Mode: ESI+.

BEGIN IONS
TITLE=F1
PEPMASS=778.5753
184.072 100
387.288 29 C25H39O3+
146.980 14
388.291 7
603.537 7
392.294 5
599.508 5
723.504 4
637.555 4 C43H73O3+
185.073 4
597.482 3
721.471 3
577.529 3
339.289 3
307.300 3
764.558 3
705.492 3
604.545 2
638.560 2
109.099 2
639.564 2
742.577 2
121.101 2
265.253 2
124.997 2
600.501 2
765.563 2
83.085 2
576.516 2
706.487 2
722.492 2
294.315 2
775.547 2
95.086 1
149.128 1
133.098 1
END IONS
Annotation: Best ion formula, uncertain: C45H81NO7P+. Observed at 9.9 min.

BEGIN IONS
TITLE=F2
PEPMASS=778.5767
184.072 100
387.290 39
146.980 15
388.292 11
185.075 7
392.291 7
603.536 7
723.496 5
721.481 5
599.496 5 C39H67O4+
597.487 4 C39H65O4+
639.569 4
638.558 4
307.299 4
577.524 3
389.303 3
604.541 3
705.482 3
308.303 3
637.555 3
742.580 2
764.560 2
339.289 2
121.100 2
124.998 2
393.301 2
86.095 2
131.084 2
83.084 2
145.098 2
294.315 2
765.566 2
95.084 2
466.335 1
775.547 1
731.490 1
END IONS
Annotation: Best ion formula, uncertain: C45H81NO7P+. Observed at 9.8 min.

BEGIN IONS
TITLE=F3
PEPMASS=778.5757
184.072 100
387.289 39
146.980 19
388.292 12
597.489 6
723.496 6
721.477 6
307.297 5 C21H39O+
392.294 5
599.504 4
575.500 4
603.535 3
637.555 3
389.295 3
638.557 3
577.523 3
294.316 2
724.495 2
600.510 2
778.573 2 C45H81NO7P+ precursor
124.998 2
604.537 2
598.494 2
86.096 2
185.075 2
356.293 2
97.102 2
149.134 1
95.084 1
722.491 1
466.329 1
578.520 1
147.116 1
775.536 1
119.084 1
133.100 1
END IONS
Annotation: Best ion formula, uncertain: C45H81NO7P+. Observed at 9.6 min.

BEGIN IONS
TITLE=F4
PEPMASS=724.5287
361.275 100
339.289 58
364.263 25
362.278 23
279.266 20 C19H35O+
184.071 14
337.273 13 C21H37O3+
266.281 11 C18H36N+
583.507 11
390.277 11 C27H36NO+
203.176 10
585.520 9
587.531 9 C37H72NaO3+
121.100 8 C9H13+
603.538 8
625.512 7
601.523 7 C36H74O4P+
265.251 6 C18H33O+
340.291 6
584.516 6
330.274 6
133.098 5
599.492 5
148.995 5 C2H7NaO4P+
123.114 5
149.131 5 C11H17+
284.301 5
338.287 5
292.299 5 C20H38N+
120.963 5
551.502 5
105.068 4
93.067 4
552.522 4
269.226 4 C20H29+
135.112 4
END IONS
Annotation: Best ion formula, uncertain: C39H76NNaO7P+. Class: Glycerophospholipids. This ion alone may not settle the call. Observed at 10.2 min.

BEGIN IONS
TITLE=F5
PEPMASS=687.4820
687.480 100 C39H68NaO8+ precursor
515.368 14
575.505 12
405.224 9
195.097 6 C9H16NaO3+
516.376 5
493.385 5
576.502 4
685.437 3
406.228 3
109.098 2
494.401 2
169.025 2 C9H6NaO2+
END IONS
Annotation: Best ion formula, uncertain: C39H68NaO8+. Observed at 10.4 min.

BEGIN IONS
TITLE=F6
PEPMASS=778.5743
184.072 100
387.288 41
388.292 10
146.980 10
392.291 8
307.300 6
723.492 4
637.556 4
603.536 4
599.500 4 C39H67O4+
597.484 4
577.516 4
721.473 4
639.566 3
722.472 2
294.314 2
466.332 2
389.300 2
575.512 2
185.074 2
604.535 2
742.583 2
705.479 2
135.116 2
121.098 2
339.287 2
393.295 2
86.096 2
638.562 2
93.070 1
356.294 1
724.491 1
119.085 1
640.583 1
775.545 1
81.069 1
END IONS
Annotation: Best ion formula, uncertain: C45H81NO7P+. Observed at 9.7 min.

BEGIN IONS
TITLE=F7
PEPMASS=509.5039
254.246 100 C16H32NO+
282.278 90 C18H36NO+
226.216 31 C14H28NO+
310.311 23
255.250 22
283.281 15
299.304 14 C18H39N2O+
271.275 13
281.290 10
311.317 8
253.262 7 C16H33N2+
509.506 5
256.252 4
309.325 4
227.223 3
300.305 3
225.225 3
END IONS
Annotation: Tentatively N-[2-(tetradecanoylamino)ethyl]hexadecanamide, CCCCCCCCCCCCCCCC(=O)NCCNC(=O)CCCCCCCCCCCCC or a related isomer (C32H64N2O2, [M+H]+). Class: Fatty Acyls. Observed at 11.2 min.
Structure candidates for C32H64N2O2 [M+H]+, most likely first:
N-[2-(tetradecanoylamino)ethyl]hexadecanamide, CCCCCCCCCCCCCCCC(=O)NCCNC(=O)CCCCCCCCCCCCC (50%)
something else (50%)

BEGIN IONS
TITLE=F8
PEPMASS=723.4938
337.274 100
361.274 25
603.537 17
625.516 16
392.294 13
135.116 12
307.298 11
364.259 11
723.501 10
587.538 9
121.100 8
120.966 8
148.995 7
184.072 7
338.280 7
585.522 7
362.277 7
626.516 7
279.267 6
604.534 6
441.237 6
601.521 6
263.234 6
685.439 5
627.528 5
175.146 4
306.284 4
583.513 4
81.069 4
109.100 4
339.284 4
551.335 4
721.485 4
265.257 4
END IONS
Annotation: Composition C41H72O8P+; not identified further. Observed at 10.8 min.

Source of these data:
Source given for the study: food metagenome
Instrument: maXis
Study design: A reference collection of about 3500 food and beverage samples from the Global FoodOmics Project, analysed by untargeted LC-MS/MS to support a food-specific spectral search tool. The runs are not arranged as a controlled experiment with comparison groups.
Extract: ethanol
Material: food and beverage
Method: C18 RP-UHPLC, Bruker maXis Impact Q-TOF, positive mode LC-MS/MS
Data set: Global Foodomics dataset 3500
Tags: food
